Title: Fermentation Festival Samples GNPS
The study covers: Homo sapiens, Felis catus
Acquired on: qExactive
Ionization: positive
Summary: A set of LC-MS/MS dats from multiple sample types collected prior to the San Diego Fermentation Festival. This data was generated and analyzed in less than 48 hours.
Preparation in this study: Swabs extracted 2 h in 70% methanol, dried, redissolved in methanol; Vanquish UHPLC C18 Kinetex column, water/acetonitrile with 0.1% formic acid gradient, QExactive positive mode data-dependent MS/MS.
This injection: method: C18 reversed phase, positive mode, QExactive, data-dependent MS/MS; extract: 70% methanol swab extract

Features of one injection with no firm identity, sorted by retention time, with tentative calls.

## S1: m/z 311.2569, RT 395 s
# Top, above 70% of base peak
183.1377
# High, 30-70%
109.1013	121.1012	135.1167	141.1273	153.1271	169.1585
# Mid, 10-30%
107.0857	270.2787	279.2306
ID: By mass alone: 169.1585 C11H21O+, 153.1271 C10H17O+, 141.1273 C9H17O+, 135.1167 C10H15+, 109.1013 C8H13+, 107.0857 C8H11+.

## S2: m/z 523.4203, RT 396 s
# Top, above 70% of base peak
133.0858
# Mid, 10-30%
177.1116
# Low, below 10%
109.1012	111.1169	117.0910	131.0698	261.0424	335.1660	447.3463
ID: By mass alone: 133.0858 C6H13O3+, 131.0698 C6H11O3+, 117.0910 C6H13O2+, 111.1169 C8H15+.

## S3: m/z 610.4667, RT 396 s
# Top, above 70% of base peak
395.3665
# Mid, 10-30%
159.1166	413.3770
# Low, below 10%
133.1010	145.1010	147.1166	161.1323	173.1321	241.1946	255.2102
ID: By mass alone: 173.1321 C13H17+, 161.1323 C12H17+, 159.1166 C12H15+, 147.1166 C11H15+, 145.1010 C11H13+, 133.1010 C10H13+.

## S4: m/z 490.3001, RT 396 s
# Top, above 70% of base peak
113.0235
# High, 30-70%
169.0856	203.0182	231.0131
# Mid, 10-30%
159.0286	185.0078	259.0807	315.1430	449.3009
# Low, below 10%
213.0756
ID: By mass alone: 159.0286 C6H7O5+, 113.0235 C5H5O3+.

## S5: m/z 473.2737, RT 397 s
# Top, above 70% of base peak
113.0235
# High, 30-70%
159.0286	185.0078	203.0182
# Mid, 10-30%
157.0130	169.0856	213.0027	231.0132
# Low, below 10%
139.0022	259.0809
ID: By mass alone: 159.0286 C6H7O5+, 157.0130 C6H5O5+, 113.0235 C5H5O3+.

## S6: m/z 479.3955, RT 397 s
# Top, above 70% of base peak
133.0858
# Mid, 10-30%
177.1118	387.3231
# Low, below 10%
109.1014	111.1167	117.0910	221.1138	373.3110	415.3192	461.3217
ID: By mass alone: 133.0858 C6H13O3+, 117.0910 C6H13O2+, 111.1167 C8H15+, 109.1014 C8H13+.

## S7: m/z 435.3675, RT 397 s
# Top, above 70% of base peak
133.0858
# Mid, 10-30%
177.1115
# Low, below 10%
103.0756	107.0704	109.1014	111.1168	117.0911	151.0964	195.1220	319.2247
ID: By mass alone: 151.0964 C6H15O4+, 133.0858 C6H13O3+, 109.1014 C8H13+.

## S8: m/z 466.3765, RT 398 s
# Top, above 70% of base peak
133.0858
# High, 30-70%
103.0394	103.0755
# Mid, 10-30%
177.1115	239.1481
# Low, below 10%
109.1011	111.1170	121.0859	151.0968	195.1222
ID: By mass alone: 151.0968 C6H15O4+, 133.0858 C6H13O3+, 103.0755 C5H11O2+, 103.0394 C4H7O3+.

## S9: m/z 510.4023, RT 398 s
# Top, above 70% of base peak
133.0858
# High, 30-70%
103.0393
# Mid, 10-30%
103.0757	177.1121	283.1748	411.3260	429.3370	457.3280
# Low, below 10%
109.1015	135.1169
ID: By mass alone: 135.1169 C10H15+, 133.0858 C6H13O3+, 109.1015 C8H13+, 103.0757 C5H11O2+, 103.0393 C4H7O3+.

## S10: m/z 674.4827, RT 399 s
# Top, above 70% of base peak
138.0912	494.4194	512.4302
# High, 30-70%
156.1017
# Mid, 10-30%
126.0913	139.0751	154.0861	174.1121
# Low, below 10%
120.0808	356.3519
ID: By mass alone: 174.1121 C8H16NO3+, 156.1017 C8H14NO2+, 154.0861 C8H12NO2+, 138.0912 C8H12NO+, 126.0913 C7H12NO+, 120.0808 C8H10N+.

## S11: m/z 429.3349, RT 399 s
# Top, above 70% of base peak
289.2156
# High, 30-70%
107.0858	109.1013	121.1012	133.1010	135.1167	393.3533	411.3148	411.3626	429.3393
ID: By mass alone: 135.1167 C10H15+, 133.1010 C10H13+, 109.1013 C8H13+, 107.0858 C8H11+.

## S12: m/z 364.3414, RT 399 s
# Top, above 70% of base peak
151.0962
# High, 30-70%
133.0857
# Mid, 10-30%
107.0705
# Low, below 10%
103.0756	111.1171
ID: By mass alone: 151.0962 C6H15O4+, 133.0857 C6H13O3+, 111.1171 C8H15+, 107.0705 C4H11O3+, 103.0756 C5H11O2+.

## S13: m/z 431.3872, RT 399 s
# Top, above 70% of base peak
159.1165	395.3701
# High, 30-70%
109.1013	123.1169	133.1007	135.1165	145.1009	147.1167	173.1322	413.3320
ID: By mass alone: 173.1322 C13H17+, 159.1165 C12H15+, 147.1167 C11H15+, 145.1009 C11H13+, 135.1165 C10H15+, 133.1007 C10H13+, 123.1169 C9H15+, 109.1013 C8H13+.

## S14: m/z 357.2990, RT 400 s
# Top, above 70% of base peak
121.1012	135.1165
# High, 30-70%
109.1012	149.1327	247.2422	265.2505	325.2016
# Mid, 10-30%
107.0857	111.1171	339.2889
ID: By mass alone: 149.1327 C11H17+, 135.1165 C10H15+, 111.1171 C8H15+, 109.1012 C8H13+, 107.0857 C8H11+.

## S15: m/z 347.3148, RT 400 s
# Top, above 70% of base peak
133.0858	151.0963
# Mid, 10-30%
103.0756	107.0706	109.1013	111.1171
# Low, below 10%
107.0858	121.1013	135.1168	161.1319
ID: By mass alone: 151.0963 C6H15O4+, 135.1168 C10H15+, 133.0858 C6H13O3+, 111.1171 C8H15+, 109.1013 C8H13+, 107.0858 C8H11+, 107.0706 C4H11O3+, 103.0756 C5H11O2+.

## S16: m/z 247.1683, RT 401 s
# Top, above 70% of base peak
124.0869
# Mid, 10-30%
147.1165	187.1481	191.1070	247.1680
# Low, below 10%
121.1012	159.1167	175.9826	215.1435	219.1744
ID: The ion at 124.0869 would be the monomer if this is a proton-bound dimer. By mass alone: 147.1165 C11H15+, 124.0869 C6H10N3+.

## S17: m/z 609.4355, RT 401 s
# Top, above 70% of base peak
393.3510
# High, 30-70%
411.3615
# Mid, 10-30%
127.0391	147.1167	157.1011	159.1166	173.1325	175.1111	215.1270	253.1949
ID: By mass alone: 173.1325 C13H17+, 159.1166 C12H15+, 157.1011 C12H13+, 147.1167 C11H15+, 127.0391 C6H7O3+.

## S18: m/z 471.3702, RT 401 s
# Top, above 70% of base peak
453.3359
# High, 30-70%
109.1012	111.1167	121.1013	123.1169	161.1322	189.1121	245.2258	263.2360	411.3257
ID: By mass alone: 161.1322 C12H17+, 123.1169 C9H15+, 111.1167 C8H15+, 109.1012 C8H13+.

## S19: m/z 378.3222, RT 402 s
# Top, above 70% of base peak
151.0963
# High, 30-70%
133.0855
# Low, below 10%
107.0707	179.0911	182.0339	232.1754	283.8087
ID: By mass alone: 151.0963 C6H15O4+, 133.0855 C6H13O3+.

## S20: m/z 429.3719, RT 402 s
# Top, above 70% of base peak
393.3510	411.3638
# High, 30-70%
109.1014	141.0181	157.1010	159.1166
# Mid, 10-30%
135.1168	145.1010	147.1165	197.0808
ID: By mass alone: 159.1166 C12H15+, 157.1010 C12H13+, 147.1165 C11H15+, 145.1010 C11H13+, 141.0181 C6H5O4+, 135.1168 C10H15+, 109.1014 C8H13+.

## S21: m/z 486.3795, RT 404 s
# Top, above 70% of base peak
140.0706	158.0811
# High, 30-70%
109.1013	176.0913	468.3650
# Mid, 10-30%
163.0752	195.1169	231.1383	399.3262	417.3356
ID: By mass alone: 158.0811 C7H12NO3+, 140.0706 C7H10NO2+, 109.1013 C8H13+.

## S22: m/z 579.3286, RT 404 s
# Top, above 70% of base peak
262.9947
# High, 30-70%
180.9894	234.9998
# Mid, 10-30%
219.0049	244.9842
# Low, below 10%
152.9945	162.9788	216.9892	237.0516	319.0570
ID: No annotation.

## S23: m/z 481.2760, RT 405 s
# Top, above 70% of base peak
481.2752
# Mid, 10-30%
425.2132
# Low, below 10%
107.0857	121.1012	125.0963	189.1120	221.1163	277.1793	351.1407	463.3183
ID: By mass alone: 125.0963 C8H13O+, 107.0857 C8H11+.

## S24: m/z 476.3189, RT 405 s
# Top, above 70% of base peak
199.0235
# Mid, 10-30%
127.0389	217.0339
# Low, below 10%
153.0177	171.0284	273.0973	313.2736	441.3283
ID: By mass alone: 127.0389 C6H7O3+.

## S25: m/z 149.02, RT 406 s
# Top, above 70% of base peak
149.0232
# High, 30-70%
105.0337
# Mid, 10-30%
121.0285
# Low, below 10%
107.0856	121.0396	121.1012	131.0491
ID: Unassigned.

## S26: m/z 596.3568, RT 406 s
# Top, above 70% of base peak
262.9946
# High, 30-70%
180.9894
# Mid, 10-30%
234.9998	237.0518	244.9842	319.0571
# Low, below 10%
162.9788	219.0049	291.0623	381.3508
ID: Unassigned.

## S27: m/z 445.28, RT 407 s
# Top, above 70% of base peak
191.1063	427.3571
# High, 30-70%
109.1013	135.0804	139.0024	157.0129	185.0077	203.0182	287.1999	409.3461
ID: By mass alone: 157.0129 C6H5O5+, 135.0804 C9H11O+, 109.1013 C8H13+.

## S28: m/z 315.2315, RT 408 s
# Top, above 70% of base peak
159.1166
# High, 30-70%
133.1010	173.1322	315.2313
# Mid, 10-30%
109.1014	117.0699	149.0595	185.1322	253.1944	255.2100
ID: By mass alone: 173.1322 C13H17+, 159.1166 C12H15+, 133.1010 C10H13+, 117.0699 C9H9+, 109.1014 C8H13+. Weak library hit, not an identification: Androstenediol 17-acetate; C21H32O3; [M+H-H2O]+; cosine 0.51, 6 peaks.

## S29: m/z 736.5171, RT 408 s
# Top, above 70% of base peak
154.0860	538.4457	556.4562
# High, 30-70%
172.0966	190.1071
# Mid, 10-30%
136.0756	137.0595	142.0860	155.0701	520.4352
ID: By mass alone: 172.0966 C8H14NO3+, 155.0701 C8H11O3+, 154.0860 C8H12NO2+, 142.0860 C7H12NO2+, 136.0756 C8H10NO+.

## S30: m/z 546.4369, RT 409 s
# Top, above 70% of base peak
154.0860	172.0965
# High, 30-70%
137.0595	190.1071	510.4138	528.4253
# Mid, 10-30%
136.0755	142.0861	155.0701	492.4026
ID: By mass alone: 172.0965 C8H14NO3+, 155.0701 C8H11O3+, 154.0860 C8H12NO2+, 142.0861 C7H12NO2+, 136.0755 C8H10NO+.

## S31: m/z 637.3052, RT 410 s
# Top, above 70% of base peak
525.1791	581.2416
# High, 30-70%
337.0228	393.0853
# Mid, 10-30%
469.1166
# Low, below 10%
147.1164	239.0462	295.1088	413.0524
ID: By mass alone: 147.1164 C11H15+.

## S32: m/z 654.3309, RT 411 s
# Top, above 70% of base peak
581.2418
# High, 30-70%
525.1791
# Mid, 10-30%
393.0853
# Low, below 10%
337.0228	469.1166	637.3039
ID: Unassigned.

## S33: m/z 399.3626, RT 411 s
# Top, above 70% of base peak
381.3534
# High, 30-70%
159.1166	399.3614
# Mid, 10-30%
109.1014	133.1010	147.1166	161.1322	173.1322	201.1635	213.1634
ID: By mass alone: 173.1322 C13H17+, 161.1322 C12H17+, 159.1166 C12H15+, 147.1166 C11H15+, 133.1010 C10H13+, 109.1014 C8H13+.

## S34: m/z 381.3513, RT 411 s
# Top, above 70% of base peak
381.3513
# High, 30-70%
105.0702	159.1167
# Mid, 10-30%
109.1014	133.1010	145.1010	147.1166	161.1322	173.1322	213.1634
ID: By mass alone: 173.1322 C13H17+, 161.1322 C12H17+, 159.1167 C12H15+, 147.1166 C11H15+, 145.1010 C11H13+, 133.1010 C10H13+, 109.1014 C8H13+, 105.0702 C8H9+.
